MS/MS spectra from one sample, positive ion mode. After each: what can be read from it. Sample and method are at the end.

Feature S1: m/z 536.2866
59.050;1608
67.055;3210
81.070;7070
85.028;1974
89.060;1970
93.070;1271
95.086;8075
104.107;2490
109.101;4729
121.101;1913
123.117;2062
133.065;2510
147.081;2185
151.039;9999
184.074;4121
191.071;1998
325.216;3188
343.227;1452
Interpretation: Candidate ion formulas, none certain: C28H42NO9+ (100% of fragment height). Assuming C28H42NO9+: peaks explained: 343.227 C22H31O3+, 325.216 C22H29O2+, 191.071 C11H11O3+, 151.039 C8H7O3+, 147.081 C10H11O+, 133.065 C9H9O+, 123.117 C9H15+, 121.101 C9H13+, 109.101 C8H13+, 95.086 C7H11+, 93.070 C7H9+, 89.060 C4H9O2+, 85.028 C4H5O2+, 81.070 C6H9+, 67.055 C5H7+, 59.050 C3H7O+. Elutes at 5.6 min.

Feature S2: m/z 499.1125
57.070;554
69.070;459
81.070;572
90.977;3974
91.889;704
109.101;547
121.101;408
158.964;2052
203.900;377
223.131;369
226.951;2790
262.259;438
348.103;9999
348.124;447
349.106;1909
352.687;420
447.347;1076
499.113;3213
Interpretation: Low-mass fragments fit 109.101 C8H13+, 81.070 C6H9+, 57.070 C4H9+. Elutes at 6.1 min.

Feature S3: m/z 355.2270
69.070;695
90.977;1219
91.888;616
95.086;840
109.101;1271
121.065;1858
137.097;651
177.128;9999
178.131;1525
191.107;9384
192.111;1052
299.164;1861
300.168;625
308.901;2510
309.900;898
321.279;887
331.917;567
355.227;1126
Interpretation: Likely formula C23H30O3 ([M+H]+, ion C23H31O3+). Class: Benzene and substituted derivatives. Estimated probability 0.87. Elutes at 6.0 min.
Peak assignments: 69.070 C5H9+ | 95.086 C7H11+ | 109.101 C8H13+ | 121.065 C8H9O+ | 137.097 C9H13O+ | 177.128 C12H17O+ | 191.107 C12H15O2+ | 299.164 C19H23O3+ (C4H8 lost) | 355.227 precursor

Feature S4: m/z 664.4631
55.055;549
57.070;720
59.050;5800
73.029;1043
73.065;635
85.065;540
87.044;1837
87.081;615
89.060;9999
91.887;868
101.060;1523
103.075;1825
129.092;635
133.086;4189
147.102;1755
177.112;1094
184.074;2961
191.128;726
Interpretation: Ion formula probably C34H66NO11+. The call may need more than this one scan. Estimated probability 0.61. Elutes at 6.0 min.
Peak assignments: 55.055 C4H7+ | 57.070 C4H9+ | 59.050 C3H7O+ | 73.029 C3H5O2+ | 73.065 C4H9O+ | 85.065 C5H9O+ | 87.044 C4H7O2+ | 87.081 C5H11O+ | 89.060 C4H9O2+ | 101.060 C5H9O2+ | 103.075 C5H11O2+ | 129.092 C7H13O2+ | 133.086 C6H13O3+ | 147.102 C7H15O3+ | 177.112 C8H17O4+ | 184.074 C9H12O4+• | 191.128 C9H19O4+
Structure candidates for C34H62O11 [M+NH4]+, most likely first: Oxtoxynol-10, CC(C)(C)CC(C)(C)c1ccc(OCCOCCOCCOCCOCCOCCOCCOCCOCCOCCO)cc1, p=0.15 | CCCCCCCCc1ccc(OCCOCCOCCOCCOCCOCCOCCOCCOCCOCCO)cc1, p=0.05 | none of these, p=0.80

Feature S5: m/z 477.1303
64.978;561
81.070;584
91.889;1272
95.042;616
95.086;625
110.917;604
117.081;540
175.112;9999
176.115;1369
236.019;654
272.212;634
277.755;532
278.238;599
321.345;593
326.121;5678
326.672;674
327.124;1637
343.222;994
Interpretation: Low-mass fragments fit 95.086 C7H11+, 81.070 C6H9+. Elutes at 6.2 min.

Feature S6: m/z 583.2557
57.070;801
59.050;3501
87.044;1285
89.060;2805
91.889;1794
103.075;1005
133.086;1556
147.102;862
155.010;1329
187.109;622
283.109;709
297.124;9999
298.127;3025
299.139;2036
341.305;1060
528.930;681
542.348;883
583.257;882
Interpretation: Likely formula C33H34N4O6 ([M+H]+, ion C33H35N4O6+). Estimated probability 0.80. Elutes at 6.0 min.
Peak assignments: 57.070 C4H9+ | 59.050 C3H7O+ | 87.044 C4H7O2+ | 103.075 C5H11O2+ | 147.102 C7H15O3+ | 187.109 C8H15N2O3+ | 283.109 C16H15N2O3+ | 297.124 C17H17N2O3+ | 299.139 C17H19N2O3+ | 583.257 precursor

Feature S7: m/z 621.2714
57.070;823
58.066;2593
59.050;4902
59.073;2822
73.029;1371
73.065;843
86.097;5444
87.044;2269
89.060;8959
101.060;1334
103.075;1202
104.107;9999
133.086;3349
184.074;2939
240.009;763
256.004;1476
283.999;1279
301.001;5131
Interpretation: Low-mass fragments fit 133.086 C6H13O3+, 104.107 C5H14NO+, 103.075 C5H11O2+, 101.060 C5H9O2+, 89.060 C4H9O2+, 87.044 C4H7O2+, 86.097 C5H12N+, 73.065 C4H9O+, 73.029 C3H5O2+, 59.050 C3H7O+, 58.066 C3H8N+, 57.070 C4H9+. Commonly read as 133.086 (polyethylene glycol unit), 104.107 (choline), 89.060 (polyethylene glycol unit), though other structures fit. Elutes at 5.4 min.

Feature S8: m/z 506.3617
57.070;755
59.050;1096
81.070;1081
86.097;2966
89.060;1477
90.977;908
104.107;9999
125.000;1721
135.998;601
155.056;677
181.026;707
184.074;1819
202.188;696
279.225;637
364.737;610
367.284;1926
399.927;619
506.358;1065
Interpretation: Likely formula C26H52NO6P ([M+H]+, ion C26H53NO6P+). Class: Glycerophospholipids. Estimated probability 0.78. Elutes at 5.5 min.
Peak assignments: 57.070 C4H9+ | 59.050 C3H7O+ | 81.070 C6H9+ | 86.097 C5H12N+ | 104.107 C5H14NO+ | 125.000 C2H6O4P+ | 181.026 C5H10O5P+ | 184.074 C5H15NO4P+ | 506.358 precursor

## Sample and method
Source: Homo sapiens
Acquired on: Q Exactive
Study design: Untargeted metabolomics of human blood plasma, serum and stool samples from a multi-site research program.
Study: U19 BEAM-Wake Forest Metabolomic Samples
